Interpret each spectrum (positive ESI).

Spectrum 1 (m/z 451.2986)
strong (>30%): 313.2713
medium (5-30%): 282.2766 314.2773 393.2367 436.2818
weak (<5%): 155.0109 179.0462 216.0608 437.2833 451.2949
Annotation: Tentative composition C25H43N2O3S+. This scan alone may not settle the call. RT = 7.4 min.
Chance of each structure for C25H42N2O3S [M+H]+: S-[(2E,6E,10E)-geranylgeranyl]-cysteinylglycine, CC(C)=CCCC(C)=CCCC(C)=CCCC(C)=CCSCC(N)C(=O)NCC(=O)O (0.27); none of these (0.73)
Peak assignments: 179.0462 C8H7N2O3+; 282.2766 C18H36NO+ loss of C7H7NO2S; 313.2713 C19H37O3+ loss of C6H6N2S; 451.2949 C25H43N2O3S+ (precursor)

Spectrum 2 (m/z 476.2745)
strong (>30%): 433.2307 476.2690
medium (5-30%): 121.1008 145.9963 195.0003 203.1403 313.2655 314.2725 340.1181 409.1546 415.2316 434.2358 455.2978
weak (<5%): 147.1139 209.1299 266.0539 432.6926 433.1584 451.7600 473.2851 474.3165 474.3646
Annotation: Likely the lipid LPE 16:0 (C21H44NO7P, [M+Na]+). RT = 7.5 min.
Peak assignments: 121.1008 C9H13+; 145.9963 C2H6NNaO3P+; 433.2307 C19H39NaO7P+ loss of C2H5N; 476.2690 C21H44NNaO7P+ (precursor)

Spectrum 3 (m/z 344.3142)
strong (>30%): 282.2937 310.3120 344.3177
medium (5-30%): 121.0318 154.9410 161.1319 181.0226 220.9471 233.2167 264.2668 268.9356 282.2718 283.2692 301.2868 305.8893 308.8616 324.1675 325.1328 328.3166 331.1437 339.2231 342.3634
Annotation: Tentative composition C20H42NO3+. This scan alone may not settle the call. Much of the strong signal is not assigned to this ion. RT = 7.5 min

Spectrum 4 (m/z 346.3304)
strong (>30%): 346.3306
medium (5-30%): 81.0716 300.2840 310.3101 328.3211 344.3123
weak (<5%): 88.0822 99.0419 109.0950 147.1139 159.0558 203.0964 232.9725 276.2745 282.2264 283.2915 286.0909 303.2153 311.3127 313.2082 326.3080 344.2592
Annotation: Tentative composition C20H44NO3+. RT = 7.5 min

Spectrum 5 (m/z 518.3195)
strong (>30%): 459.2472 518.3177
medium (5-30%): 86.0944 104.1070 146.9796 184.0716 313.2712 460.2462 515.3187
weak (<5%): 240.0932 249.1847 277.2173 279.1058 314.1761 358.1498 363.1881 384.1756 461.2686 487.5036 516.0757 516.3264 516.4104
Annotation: Likely the lipid LPC 16:0 (C24H50NO7P, [M+Na]+). RT = 7.5 min.
Peak assignments: 104.1070 C5H14NO+; 277.2173 C18H29O2+; 313.2712 C19H37O3+; 363.1881 C15H33NaO6P+ loss of C9H17NO; 459.2472 C21H41NaO7P+ loss of C3H9N; 460.2462 C20H40NNaO7P+ loss of C4H10; 518.3177 C24H50NNaO7P+ (precursor)

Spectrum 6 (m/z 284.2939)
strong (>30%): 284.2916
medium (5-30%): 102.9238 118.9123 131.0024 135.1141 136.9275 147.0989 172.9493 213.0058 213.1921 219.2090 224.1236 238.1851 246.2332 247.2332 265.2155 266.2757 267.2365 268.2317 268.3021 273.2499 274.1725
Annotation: Tentative composition C18H38NO+. This scan alone may not settle the call. RT = 7.5 min

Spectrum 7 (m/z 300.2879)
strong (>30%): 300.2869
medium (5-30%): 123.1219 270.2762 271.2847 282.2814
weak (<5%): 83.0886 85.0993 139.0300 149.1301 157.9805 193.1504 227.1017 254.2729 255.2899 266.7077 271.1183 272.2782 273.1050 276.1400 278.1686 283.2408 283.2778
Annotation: Tentative composition C18H38NO2+. RT = 7.5 min

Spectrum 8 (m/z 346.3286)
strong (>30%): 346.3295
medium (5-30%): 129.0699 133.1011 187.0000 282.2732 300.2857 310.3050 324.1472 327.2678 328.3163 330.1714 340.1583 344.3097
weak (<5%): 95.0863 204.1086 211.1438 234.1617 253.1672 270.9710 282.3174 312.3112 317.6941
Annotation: Tentative composition C20H44NO3+. This scan alone may not settle the call. RT = 7.5 min

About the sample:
Species: Mus musculus
MS platform: maXis
Preparation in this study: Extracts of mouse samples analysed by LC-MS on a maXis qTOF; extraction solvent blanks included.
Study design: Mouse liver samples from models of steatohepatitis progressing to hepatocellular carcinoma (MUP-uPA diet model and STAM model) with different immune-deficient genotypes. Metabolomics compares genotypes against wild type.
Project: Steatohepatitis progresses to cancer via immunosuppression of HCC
Keywords: HCC, NAFLD, NASH
MassIVE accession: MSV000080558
